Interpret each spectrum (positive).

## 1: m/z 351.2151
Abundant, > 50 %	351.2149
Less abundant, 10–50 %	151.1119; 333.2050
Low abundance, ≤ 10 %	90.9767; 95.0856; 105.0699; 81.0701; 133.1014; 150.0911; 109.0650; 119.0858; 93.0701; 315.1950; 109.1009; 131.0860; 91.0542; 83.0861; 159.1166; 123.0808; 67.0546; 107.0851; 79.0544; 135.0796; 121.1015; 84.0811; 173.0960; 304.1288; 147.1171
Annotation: Losses from the precursor: H2O to 333.2050, 2 H2O to 315.1950. By mass alone: 159.1166 C12H15+, 151.1119 C10H15O+, 147.1171 C11H15+, 133.1014 C10H13+, 131.0860 C10H11+, 123.0808 C8H11O+, 121.1015 C9H13+, 119.0858 C9H11+, 109.1009 C8H13+, 109.0650 C7H9O+, 107.0851 C8H11+, 105.0699 C8H9+, 95.0856 C7H11+, 93.0701 C7H9+, 91.0542 C7H7+, 84.0811 C5H10N+, 83.0861 C6H11+, 81.0701 C6H9+, 79.0544 C6H7+, 67.0546 C5H7+. It comes off at 3.9 min.

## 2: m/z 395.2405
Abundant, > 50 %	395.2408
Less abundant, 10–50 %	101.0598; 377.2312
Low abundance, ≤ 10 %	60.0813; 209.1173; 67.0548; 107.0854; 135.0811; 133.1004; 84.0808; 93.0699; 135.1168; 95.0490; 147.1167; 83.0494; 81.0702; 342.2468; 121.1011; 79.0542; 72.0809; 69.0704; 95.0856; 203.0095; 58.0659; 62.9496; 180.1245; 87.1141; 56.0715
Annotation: Tentative composition C22H35O6+. This scan alone may not settle the call. It comes off at 4.0 min.
Peaks: 67.0548: C5H7+; 69.0704: C5H9+; 79.0542: C6H7+; 81.0702: C6H9+; 83.0494: C5H7O+; 93.0699: C7H9+; 95.0490: C6H7O+; 95.0856: C7H11+; 101.0598: C5H9O2+; 107.0854: C8H11+; 121.1011: C9H13+; 133.1004: C10H13+; 135.0811: C9H11O+; 135.1168: C10H15+; 147.1167: C11H15+; 209.1173: C12H17O3+; 377.2312: C22H33O5+; 395.2408: C22H35O6+ precursor

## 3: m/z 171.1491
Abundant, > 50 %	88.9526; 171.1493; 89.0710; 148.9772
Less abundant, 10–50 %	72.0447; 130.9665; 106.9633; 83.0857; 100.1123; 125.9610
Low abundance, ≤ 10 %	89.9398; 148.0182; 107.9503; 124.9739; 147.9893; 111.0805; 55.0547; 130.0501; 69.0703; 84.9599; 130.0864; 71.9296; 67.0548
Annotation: Ion C9H19N2O+, likely [M+H]+ of C9H18N2O; structure open. It comes off at 3.8 min.

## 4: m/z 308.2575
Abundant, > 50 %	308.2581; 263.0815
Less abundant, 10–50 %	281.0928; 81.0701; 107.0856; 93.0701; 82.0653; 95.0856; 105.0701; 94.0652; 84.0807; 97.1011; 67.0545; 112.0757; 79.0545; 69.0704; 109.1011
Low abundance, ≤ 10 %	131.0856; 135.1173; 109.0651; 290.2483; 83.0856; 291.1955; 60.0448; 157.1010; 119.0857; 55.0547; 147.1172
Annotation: Tentative composition C19H34NO2+. This scan alone may not settle the call. It comes off at 3.9 min.
Peaks: 55.0547: C4H7+; 67.0545: C5H7+; 69.0704: C5H9+; 79.0545: C6H7+; 81.0701: C6H9+; 83.0856: C6H11+; 93.0701: C7H9+; 95.0856: C7H11+; 97.1011: C7H13+; 105.0701: C8H9+; 107.0856: C8H11+; 109.0651: C7H9O+; 109.1011: C8H13+; 119.0857: C9H11+; 131.0856: C10H11+; 135.1173: C10H15+; 147.1172: C11H15+; 157.1010: C12H13+; 290.2483: C19H32NO+; 308.2581: C19H34NO2+ precursor

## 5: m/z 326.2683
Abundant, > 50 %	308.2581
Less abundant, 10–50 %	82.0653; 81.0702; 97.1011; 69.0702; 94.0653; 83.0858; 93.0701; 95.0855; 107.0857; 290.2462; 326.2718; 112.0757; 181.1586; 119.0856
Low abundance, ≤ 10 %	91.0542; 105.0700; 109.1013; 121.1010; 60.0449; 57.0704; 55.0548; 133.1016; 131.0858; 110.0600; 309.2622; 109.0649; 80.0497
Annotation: Tentatively the lipid SPB 19:3;O3 (C19H35NO3, [M+H]+). It comes off at 3.9 min.
Peaks: 55.0548: C4H7+; 57.0704: C4H9+; 60.0449: C2H6NO+; 69.0702: C5H9+; 80.0497: C5H6N+; 81.0702: C6H9+; 82.0653: C5H8N+; 83.0858: C6H11+; 91.0542: C7H7+; 93.0701: C7H9+; 94.0653: C6H8N+; 95.0855: C7H11+; 97.1011: C7H13+; 105.0700: C8H9+; 107.0857: C8H11+; 109.0649: C7H9O+; 109.1013: C8H13+; 110.0600: C6H8NO+; 112.0757: C6H10NO+; 119.0856: C9H11+; 121.1010: C9H13+; 131.0858: C10H11+; 133.1016: C10H13+; 181.1586: C12H21O+; 308.2581: C19H34NO2+; 326.2718: C19H36NO3+ precursor

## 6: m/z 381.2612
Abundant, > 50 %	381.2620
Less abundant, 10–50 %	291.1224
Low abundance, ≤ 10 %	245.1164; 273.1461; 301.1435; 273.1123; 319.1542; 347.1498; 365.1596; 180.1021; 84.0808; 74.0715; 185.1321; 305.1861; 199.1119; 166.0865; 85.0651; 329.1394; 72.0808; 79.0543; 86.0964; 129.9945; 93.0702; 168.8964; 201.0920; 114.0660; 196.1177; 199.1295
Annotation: By mass alone: 114.0660 C4H8N3O+, 93.0702 C7H9+, 86.0964 C5H12N+, 85.0651 C5H9O+, 84.0808 C5H10N+, 79.0543 C6H7+, 74.0715 C2H8N3+, 72.0808 C4H10N+. It comes off at 3.8 min.

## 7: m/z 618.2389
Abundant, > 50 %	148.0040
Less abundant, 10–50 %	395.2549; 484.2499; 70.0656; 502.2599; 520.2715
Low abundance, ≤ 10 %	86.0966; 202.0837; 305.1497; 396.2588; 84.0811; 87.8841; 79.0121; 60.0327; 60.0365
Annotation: [M+Na]+ of C26H45NO10S2; a weak lead is 3-Sulfocholyltaurine, CC(CCC(=O)NCCS(=O)(=O)O)C1CCC2C3C(O)CC4CC(OS(=O)(=O)O)CCC4(C)C3CC(O)C12C or something close to it. It comes off at 3.9 min.
Ranked candidates for C26H45NO10S2 [M+Na]+: 0.13 3-Sulfocholyltaurine, CC(CCC(=O)NCCS(=O)(=O)O)C1CCC2C3C(O)CC4CC(OS(=O)(=O)O)CCC4(C)C3CC(O)C12C; 0.09 CC(CCC(=O)NCCS(=O)(=O)O)C1CCC2C3C(OS(=O)(=O)O)CC4CC(O)CCC4(C)C3CC(O)C12C; 0.07 CC(CCC(=O)NCCS(=O)(=O)O)C1CCC2C3C(OS(=O)(=O)O)C(O)C4CC(O)CCC4(C)C3CCC12C; 0.71 other
Peaks: 70.0656: C4H8N+; 84.0811: C5H10N+; 86.0966: C5H12N+; 202.0837: C10H13NNaO2+; 520.2715: C26H43NNaO6S+

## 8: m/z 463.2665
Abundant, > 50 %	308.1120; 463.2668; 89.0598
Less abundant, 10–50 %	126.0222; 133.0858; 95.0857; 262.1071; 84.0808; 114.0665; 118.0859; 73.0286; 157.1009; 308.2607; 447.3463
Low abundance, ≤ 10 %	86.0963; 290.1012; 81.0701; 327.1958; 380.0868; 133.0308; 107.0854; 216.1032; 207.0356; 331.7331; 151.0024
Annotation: By mass alone: 157.1009 C12H13+, 118.0859 C5H12NO2+, 107.0854 C8H11+, 95.0857 C7H11+, 89.0598 C4H9O2+, 86.0963 C5H12N+, 84.0808 C5H10N+, 81.0701 C6H9+, 73.0286 C3H5O2+. It comes off at 3.8 min.

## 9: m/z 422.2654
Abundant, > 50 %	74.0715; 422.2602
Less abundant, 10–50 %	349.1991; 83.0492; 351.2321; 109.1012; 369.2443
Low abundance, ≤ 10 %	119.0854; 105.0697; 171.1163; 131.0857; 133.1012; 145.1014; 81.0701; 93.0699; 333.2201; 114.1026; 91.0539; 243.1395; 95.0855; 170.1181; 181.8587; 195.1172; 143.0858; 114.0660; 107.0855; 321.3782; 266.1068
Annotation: By mass alone: 171.1163 C13H15+, 170.1181 C9H16NO2+, 145.1014 C11H13+, 133.1012 C10H13+, 131.0857 C10H11+, 119.0854 C9H11+, 114.1026 C5H12N3+, 109.1012 C8H13+, 105.0697 C8H9+, 95.0855 C7H11+, 93.0699 C7H9+, 91.0539 C7H7+, 83.0492 C5H7O+, 81.0701 C6H9+, 74.0715 C2H8N3+. Ranked ion formulas (unconfirmed): C22H36N3O5+ 0.33. It comes off at 4.0 min.

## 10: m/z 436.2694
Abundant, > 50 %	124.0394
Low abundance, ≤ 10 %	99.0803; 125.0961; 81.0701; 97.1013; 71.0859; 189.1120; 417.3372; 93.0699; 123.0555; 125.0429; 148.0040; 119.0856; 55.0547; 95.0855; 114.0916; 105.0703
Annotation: Ranked ion formulas (unconfirmed): C24H38NO6+ 0.63. Under C24H38NO6+: peaks explained: 189.1120 C9H17O4+, 125.0961 C8H13O+, 99.0803 C6H11O+, 97.1013 C7H13+, 93.0699 C7H9+, 81.0701 C6H9+, 71.0859 C5H11+. It comes off at 3.9 min.

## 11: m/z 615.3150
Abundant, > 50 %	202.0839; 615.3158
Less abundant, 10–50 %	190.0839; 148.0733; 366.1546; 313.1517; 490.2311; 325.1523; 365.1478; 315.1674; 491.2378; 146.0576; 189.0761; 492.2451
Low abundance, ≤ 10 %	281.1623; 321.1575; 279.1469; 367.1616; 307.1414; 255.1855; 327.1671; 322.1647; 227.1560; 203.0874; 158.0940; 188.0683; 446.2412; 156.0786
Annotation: Tentatively Urobilinogen, CCC1=C(C)C(Cc2[nH]c(Cc3[nH]c(CC4NC(=O)C(C)=C4CC)c(C)c3CCC(=O)O)c(CCC(=O)O)c2C)NC1=O (C33H44N4O6, [M+Na]+). It comes off at 3.8 min.
Ranked candidates for C33H44N4O6 [M+Na]+: 0.64 Urobilinogen, CCC1=C(C)C(Cc2[nH]c(Cc3[nH]c(CC4NC(=O)C(C)=C4CC)c(C)c3CCC(=O)O)c(CCC(=O)O)c2C)NC1=O; 0.04 CCC1=C(C)C(Cc2[nH]c(Cc3[nH]c(CC4NC(=O)C(CC)=C4C)c(C)c3CCC(=O)O)c(CCC(=O)O)c2C)NC1=O; 0.32 other
Peaks: 146.0576: C7H9NNaO+; 148.0733: C7H11NNaO+; 156.0786: C9H11NNa+; 158.0940: C9H13NNa+; 188.0683: C9H11NNaO2+; 189.0761: C8H13O5+; 190.0839: C9H13NNaO2+; 202.0839: C10H13NNaO2+; 255.1855: C17H23N2+; 279.1469: C16H20N2NaO+; 322.1647: C17H24NO5+; 365.1478: C19H22N2NaO4+; 446.2412: C25H33N3NaO3+; 490.2311: C26H33N3NaO5+; 491.2378: C26H34N3NaO5+•; 492.2451: C26H35N3NaO5+; 615.3158: C33H44N4NaO6+ precursor

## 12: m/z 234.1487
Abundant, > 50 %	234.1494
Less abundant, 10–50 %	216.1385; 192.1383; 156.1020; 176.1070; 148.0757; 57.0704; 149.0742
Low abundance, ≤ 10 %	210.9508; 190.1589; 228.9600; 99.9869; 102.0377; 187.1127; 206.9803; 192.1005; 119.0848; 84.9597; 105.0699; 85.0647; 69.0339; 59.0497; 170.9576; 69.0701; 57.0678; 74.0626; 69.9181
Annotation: The ion is C14H20NO2+. This scan alone may not settle the call. It comes off at 3.9 min.
Peaks: 57.0704: C4H9+; 59.0497: C3H7O+; 69.0339: C4H5O+; 69.0701: C5H9+; 85.0647: C5H9O+; 105.0699: C8H9+; 119.0848: C9H11+; 148.0757: C9H10NO+; 156.1020: C8H14NO2+; 176.1070: C11H14NO+; 187.1127: C13H15O+; 190.1589: C13H20N+; 192.1383: C12H18NO+; 216.1385: C14H18NO+; 234.1494: C14H20NO2+ precursor

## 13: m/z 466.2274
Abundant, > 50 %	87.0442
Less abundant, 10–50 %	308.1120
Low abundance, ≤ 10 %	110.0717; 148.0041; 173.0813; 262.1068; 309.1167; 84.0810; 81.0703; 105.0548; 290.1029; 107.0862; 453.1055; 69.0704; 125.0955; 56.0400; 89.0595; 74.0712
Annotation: Ion C20H36NO11+, likely [M+NH4]+ of C20H32O11; structure open. It comes off at 3.9 min.
Ranked candidates for C20H32O11 [M+NH4]+: 0.46 CC(O)CC(=O)OC(C)CC(=O)OC(C)CC(=O)OC(C)CC(=O)OC(C)CC(=O)O; 0.54 other
Peaks: 81.0703: C6H9+; 87.0442: C4H7O2+; 173.0813: C8H13O4+

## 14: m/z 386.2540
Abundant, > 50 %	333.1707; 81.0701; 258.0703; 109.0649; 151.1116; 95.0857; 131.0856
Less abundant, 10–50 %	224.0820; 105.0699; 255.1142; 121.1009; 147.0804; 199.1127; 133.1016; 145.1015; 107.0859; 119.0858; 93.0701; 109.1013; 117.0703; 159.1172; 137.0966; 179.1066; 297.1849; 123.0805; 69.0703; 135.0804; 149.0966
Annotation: The ion is C20H36NO6+. It comes off at 4.0 min.
Peaks: 69.0703: C5H9+; 81.0701: C6H9+; 93.0701: C7H9+; 95.0857: C7H11+; 105.0699: C8H9+; 107.0859: C8H11+; 109.0649: C7H9O+; 109.1013: C8H13+; 117.0703: C9H9+; 119.0858: C9H11+; 121.1009: C9H13+; 123.0805: C8H11O+; 131.0856: C10H11+; 133.1016: C10H13+; 135.0804: C9H11O+; 137.0966: C9H13O+; 145.1015: C11H13+; 147.0804: C10H11O+; 149.0966: C10H13O+; 151.1116: C10H15O+; 159.1172: C12H15+; 179.1066: C11H15O2+; 199.1127: C14H15O+; 297.1849: C20H25O2+

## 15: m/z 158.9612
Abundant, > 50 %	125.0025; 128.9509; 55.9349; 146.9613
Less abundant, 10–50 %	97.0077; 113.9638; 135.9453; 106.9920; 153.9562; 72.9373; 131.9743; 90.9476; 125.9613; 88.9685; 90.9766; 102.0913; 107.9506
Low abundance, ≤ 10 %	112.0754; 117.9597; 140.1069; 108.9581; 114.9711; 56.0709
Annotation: Reads as inorganic or metal-containing ion. It comes off at 3.9 min.

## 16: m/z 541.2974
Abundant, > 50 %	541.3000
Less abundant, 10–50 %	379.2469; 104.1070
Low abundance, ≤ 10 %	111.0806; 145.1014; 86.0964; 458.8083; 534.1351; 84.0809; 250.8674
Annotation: By mass alone: 145.1014 C11H13+, 111.0806 C7H11O+, 104.1070 C5H14NO+, 86.0964 C5H12N+, 84.0809 C5H10N+. It comes off at 3.9 min.

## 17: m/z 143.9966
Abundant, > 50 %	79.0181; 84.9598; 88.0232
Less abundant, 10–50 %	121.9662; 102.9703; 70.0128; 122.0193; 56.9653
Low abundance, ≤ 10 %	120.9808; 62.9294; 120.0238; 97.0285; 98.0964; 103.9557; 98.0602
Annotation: Reads as inorganic or metal-containing ion. This scan alone may not settle the call. It comes off at 3.8 min.

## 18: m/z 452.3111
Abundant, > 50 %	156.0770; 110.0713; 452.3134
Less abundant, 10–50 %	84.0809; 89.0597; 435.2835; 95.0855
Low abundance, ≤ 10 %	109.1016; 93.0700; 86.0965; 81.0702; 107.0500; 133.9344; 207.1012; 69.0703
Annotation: Ion C24H42N3O5+, likely [M+H]+ of C24H41N3O5; structure open. This scan alone may not settle the call. It comes off at 3.8 min.
Ranked candidates for C24H41N3O5 [M+H]+: 0.10 O=C(O)CCCCCCCCCCCCCCCCC(=O)NC(Cc1cnc[nH]1)C(=O)O (in silico); 0.03 O=C(CCCCCCCC1OC1CCCCCCCCO)NC(Cc1cnc[nH]1)C(=O)O (in silico); 0.87 other
Peaks: 69.0703: C5H9+; 81.0702: C6H9+; 84.0809: C5H10N+; 86.0965: C5H12N+; 93.0700: C7H9+; 95.0855: C7H11+; 107.0500: C7H7O+; 109.1016: C8H13+; 110.0713: C5H8N3+; 156.0770: C6H10N3O2+; 207.1012: C12H15O3+; 435.2835: C24H39N2O5+; 452.3134: C24H42N3O5+ precursor

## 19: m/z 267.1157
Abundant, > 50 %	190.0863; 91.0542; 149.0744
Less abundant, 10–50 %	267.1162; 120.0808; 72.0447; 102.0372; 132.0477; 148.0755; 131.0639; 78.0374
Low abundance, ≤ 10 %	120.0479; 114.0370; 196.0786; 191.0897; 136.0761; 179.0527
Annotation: Tentatively 3-[(2-phenylacetyl)amino]-N-(2-sulfanylethyl)propanamide, O=C(CCNC(=O)Cc1ccccc1)NCCS (C13H18N2O2S, [M+H]+). It comes off at 3.9 min.
Ranked candidates for C13H18N2O2S [M+H]+: 0.65 3-[(2-phenylacetyl)amino]-N-(2-sulfanylethyl)propanamide, O=C(CCNC(=O)Cc1ccccc1)NCCS; 0.35 other
Peaks: 72.0447: C3H6NO+; 78.0374: C2H8NS+; 91.0542: C7H7+; 102.0372: C4H8NS+; 114.0370: C5H8NS+; 120.0479: C4H10NOS+; 120.0808: C8H10N+; 131.0639: C5H11N2S+; 132.0477: C5H10NOS+; 148.0755: C9H10NO+; 149.0744: C5H13N2OS+; 190.0863: C11H12NO2+; 196.0786: C10H14NOS+; 267.1162: C13H19N2O2S+ precursor
